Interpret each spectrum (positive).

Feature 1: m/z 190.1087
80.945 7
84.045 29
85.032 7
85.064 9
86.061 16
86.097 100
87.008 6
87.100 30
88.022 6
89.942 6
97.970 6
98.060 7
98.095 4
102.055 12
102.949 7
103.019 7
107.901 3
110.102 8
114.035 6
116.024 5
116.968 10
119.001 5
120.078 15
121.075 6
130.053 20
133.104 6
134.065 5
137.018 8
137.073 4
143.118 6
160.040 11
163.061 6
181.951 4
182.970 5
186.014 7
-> Composition C8H16NO4+; not identified further. This scan alone may not settle the call. RT 1.3 min.

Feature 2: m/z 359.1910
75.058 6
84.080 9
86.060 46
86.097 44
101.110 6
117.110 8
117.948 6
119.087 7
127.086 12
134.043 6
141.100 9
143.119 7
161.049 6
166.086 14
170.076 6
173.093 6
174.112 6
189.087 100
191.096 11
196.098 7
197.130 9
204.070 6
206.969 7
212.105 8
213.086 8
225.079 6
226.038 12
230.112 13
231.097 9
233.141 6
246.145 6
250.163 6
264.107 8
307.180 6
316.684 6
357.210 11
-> Tentative composition C15H27N4O6+. This scan alone may not settle the call. RT 1.3 min.
Candidates for C15H26N4O6 [M+H]+, with the chance of each: CCC(C)C(NC(=O)CNC(=O)CNC(=O)C(C)NC(C)=O)C(=O)O (in silico): 7%; COC(=O)C(C)NC(=O)C(C)NC(=O)C(C)NC(=O)C(C)NC(C)=O: 3%; other: 90%

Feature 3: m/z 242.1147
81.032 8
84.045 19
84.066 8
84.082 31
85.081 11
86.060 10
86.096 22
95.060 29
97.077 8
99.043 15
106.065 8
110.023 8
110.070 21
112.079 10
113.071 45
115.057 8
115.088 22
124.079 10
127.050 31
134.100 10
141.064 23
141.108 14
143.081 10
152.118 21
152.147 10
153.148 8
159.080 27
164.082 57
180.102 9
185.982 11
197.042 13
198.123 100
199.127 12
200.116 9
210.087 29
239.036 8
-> Fragments with one fitting formula: 127.050 C5H7N2O2+, 113.071 C5H9N2O+, 84.082 C5H10N+. Often a marker: 84.082 (lysine or pipecolate immonium); isomers are possible. No formula scored well. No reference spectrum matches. RT 1.3 min.

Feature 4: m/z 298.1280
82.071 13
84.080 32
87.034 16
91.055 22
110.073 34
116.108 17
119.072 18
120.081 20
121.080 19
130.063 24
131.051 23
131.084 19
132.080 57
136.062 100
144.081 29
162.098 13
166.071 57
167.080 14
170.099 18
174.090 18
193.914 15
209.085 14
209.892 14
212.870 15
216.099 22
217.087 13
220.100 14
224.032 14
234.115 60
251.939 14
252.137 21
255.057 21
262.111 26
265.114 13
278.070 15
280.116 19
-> Composition C14H20NO6+; not identified further. This scan alone may not settle the call. RT 1.3 min.

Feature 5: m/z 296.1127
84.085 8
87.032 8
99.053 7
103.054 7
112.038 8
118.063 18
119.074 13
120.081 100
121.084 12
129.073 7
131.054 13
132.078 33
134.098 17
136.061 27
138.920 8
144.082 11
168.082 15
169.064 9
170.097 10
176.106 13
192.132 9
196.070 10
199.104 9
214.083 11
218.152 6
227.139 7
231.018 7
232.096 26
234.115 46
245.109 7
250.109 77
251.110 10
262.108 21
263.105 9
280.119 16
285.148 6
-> Mass differences fit CH2O2 + H2O to 232.096, C6H8O6 to 120.081. Peaks explained: 250.109 C13H16NO4+, 232.096 C13H14NO3+, 170.097 C12H12N+, 136.061 C4H10NO4+, 134.098 C9H12N+, 120.081 C8H10N+. Ion C14H18NO6+, likely [M+H]+ of C14H17NO6; structure open. RT 1.4 min.
Candidates for C14H17NO6 [M+H]+, with the chance of each: 2-[[(1R)-1-carboxy-2-phenylethyl]amino]pentanedioic acid, O=C(O)CCC(NC(Cc1ccccc1)C(=O)O)C(=O)O: 19%; other: 81%

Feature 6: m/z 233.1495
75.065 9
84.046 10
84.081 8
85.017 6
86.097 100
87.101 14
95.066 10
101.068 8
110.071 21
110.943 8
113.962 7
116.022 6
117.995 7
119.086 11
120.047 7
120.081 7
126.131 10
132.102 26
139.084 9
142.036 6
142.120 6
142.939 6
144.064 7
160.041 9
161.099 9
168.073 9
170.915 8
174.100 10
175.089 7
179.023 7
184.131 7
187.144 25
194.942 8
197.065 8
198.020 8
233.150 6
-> Mass differences fit CH2O2 to 187.144. Assigned ions: 187.144 C9H19N2O2+, 132.102 C6H14NO2+, 120.081 C8H10N+, 119.086 C9H11+, 86.097 C5H12N+, 84.081 C5H10N+. Ion C10H21N2O4+, likely [M+H]+ of C10H20N2O4; structure open. RT 1.4 min.

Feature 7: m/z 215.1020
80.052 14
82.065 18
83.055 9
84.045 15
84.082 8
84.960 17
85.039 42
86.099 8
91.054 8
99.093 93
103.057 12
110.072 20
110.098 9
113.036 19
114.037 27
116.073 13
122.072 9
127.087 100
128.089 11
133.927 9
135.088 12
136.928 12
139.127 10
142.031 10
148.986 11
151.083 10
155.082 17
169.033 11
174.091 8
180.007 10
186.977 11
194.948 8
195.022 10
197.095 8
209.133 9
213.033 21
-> Fragments: 155.082 C7H11N2O2+, 127.087 C6H11N2O+, 110.098 C7H12N+, 85.039 C3H5N2O+, 84.045 C4H6NO+, 82.065 C5H8N+. Tentative composition C9H15N2O4+. RT 1.4 min.

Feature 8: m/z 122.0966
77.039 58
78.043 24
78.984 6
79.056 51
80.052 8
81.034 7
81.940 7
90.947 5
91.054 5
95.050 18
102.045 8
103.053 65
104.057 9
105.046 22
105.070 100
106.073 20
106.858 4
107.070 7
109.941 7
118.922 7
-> Mass differences fit NH3 to 105.070, C2H7N to 77.039. Fragments with one fitting formula: 105.070 C8H9+, 77.039 C6H5+. Candidate ion formulas, none certain: C8H12N+, score 0.26. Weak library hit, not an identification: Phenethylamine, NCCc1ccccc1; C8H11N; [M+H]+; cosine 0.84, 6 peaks. RT 1.5 min.

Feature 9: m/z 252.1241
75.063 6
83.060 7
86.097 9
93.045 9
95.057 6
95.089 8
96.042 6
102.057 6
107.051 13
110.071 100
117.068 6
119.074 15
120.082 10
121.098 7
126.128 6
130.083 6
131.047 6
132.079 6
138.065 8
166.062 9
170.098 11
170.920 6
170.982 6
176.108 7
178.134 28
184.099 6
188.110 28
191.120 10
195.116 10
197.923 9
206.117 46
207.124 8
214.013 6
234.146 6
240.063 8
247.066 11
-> Mass differences fit C5H8O4 to 120.082. Composition C13H18NO4+; not identified further. This scan alone may not settle the call. RT 1.5 min.

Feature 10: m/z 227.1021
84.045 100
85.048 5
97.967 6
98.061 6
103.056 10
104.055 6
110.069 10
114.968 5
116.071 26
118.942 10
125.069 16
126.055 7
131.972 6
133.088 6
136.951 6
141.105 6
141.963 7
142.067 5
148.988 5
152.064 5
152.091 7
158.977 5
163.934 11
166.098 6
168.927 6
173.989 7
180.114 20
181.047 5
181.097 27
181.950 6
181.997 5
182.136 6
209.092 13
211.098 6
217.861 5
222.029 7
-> Mass differences fit H2O to 209.092, CH2O2 to 181.097. Fragments: 181.097 C9H13N2O2+, 84.045 C4H6NO+. Ion C10H15N2O4+, likely [M+H]+ of C10H14N2O4; structure open. Class: Carboxylic acids and derivatives. RT 1.5 min.

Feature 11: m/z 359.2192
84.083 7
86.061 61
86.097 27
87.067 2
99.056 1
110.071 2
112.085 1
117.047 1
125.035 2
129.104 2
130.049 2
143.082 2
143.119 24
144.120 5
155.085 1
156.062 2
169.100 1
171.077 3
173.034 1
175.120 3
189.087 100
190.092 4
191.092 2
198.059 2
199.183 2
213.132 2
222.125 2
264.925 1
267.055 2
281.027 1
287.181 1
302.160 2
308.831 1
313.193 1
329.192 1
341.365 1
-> Fragments with one fitting formula: 143.119 C7H15N2O+, 86.097 C5H12N+, 86.061 C4H8NO+. Often a marker: 86.097 (leucine or isoleucine immonium); isomers are possible. No formula scored well. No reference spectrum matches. RT 1.6 min.

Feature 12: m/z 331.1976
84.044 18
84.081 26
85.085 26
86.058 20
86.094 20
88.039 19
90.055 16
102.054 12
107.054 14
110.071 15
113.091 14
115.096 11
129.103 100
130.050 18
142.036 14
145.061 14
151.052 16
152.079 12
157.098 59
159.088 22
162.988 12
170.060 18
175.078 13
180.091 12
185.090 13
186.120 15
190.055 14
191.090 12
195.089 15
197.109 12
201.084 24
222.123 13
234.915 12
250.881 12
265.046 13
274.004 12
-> Tentative composition C14H27N4O5+. This scan alone may not settle the call. RT 1.6 min.
Candidates for C14H26N4O5 [M+H]+, with the chance of each: Leu-Gln-Ala, CC(C)CC(N)C(=O)NC(CCC(N)=O)C(=O)NC(C)C(=O)O: 11%; Ile-Gln-Ala, CCC(C)C(N)C(=O)NC(CCC(N)=O)C(=O)NC(C)C(=O)O: 5%; Ala-Gln-Ile, CCC(C)C(NC(=O)C(CCC(N)=O)NC(=O)C(C)N)C(=O)O: 3%; other: 81%

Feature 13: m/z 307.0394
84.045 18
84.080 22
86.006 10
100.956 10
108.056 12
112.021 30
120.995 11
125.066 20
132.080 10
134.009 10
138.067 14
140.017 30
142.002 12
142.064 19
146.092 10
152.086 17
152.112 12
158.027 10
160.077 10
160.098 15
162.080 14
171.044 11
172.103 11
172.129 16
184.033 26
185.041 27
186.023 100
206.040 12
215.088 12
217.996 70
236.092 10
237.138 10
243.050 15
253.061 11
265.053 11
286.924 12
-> Fragments with one fitting formula: 132.080 C9H10N+, 84.080 C5H10N+, 84.045 C4H6NO+. Often a marker: 84.080 (lysine or pipecolate immonium), 84.045 (glutamate or glutamine fragment); isomers are possible. No formula scored well. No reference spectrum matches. RT 1.6 min.

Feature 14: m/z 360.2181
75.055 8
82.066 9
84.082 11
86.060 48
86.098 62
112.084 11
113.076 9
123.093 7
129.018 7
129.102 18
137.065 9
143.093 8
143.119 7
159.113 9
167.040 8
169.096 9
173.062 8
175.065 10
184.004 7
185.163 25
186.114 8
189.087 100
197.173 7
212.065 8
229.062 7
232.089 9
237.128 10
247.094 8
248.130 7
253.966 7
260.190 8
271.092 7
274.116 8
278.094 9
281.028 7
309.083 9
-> Tentative composition C21H30NO4+. This scan alone may not settle the call. Some main peaks are unassigned, so the spectrum may be mixed. RT 1.6 min.

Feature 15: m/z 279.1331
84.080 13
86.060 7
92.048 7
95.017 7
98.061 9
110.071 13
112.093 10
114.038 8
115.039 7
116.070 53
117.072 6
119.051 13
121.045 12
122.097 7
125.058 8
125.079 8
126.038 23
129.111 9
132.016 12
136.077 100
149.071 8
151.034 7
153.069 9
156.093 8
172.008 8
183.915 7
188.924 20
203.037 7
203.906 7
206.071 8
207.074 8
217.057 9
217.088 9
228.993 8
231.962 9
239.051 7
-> Assigned ions: 153.069 C12H9+, 84.080 C5H10N+. Tentative composition C14H19N2O4+. RT 1.7 min.

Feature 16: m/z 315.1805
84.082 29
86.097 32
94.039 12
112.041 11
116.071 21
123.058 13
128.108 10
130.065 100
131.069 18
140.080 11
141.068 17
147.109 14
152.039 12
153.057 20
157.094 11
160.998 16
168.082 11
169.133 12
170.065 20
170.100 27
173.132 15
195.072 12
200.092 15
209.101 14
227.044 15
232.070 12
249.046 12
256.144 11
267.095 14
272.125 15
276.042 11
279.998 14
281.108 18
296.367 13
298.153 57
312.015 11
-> Mass differences fit NH3 to 298.153. Tentative composition C17H23N4O2+. This scan alone may not settle the call. RT 1.7 min.

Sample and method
Source given for the study: multiple bacteria species
Instrument: maXis
Run details: extract: methanol; strain: Phascolarctobacterium sp. 3_1_syn4; medium: fecal culture medium with bile salts; material: bacterial culture; method: polar C18 reverse phase, positive ESI, maXis Q-ToF; time: 72 h anaerobic incubation
Project: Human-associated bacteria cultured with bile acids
